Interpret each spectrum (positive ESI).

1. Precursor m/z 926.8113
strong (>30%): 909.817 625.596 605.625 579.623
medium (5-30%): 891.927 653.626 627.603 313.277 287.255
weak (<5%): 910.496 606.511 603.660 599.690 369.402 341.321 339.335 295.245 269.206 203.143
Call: Ion formula probably C59H108NO6+. It comes off at 71.3 min.

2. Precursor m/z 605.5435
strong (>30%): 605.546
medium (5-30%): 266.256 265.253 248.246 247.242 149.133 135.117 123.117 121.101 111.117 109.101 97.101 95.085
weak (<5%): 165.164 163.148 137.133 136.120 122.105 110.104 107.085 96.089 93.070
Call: Small ions: 165.164 C12H21+, 163.148 C12H19+, 149.133 C11H17+, 137.133 C10H17+, 135.117 C10H15+, 123.117 C9H15+, 121.101 C9H13+, 111.117 C8H15+, 109.101 C8H13+, 107.085 C8H11+, 97.101 C7H13+, 95.085 C7H11+, 93.070 C7H9+. No formula scored well. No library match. It comes off at 71.3 min.

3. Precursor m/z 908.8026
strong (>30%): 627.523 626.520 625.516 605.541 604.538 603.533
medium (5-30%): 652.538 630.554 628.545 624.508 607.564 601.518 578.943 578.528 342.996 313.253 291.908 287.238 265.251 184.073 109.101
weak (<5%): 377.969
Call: Ion formula probably C59H106NO5+. This ion alone may not settle the call. It comes off at 71.4 min.

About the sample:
Organism or sample type: Homo sapiens
MS platform: LTQ Orbitrap Velos
Time: 3 hours
Treatment: MERS-CoV delta35 mutant infection
Material: Calu-3 2B4 cells
Method: lipidomics, positive mode
Title: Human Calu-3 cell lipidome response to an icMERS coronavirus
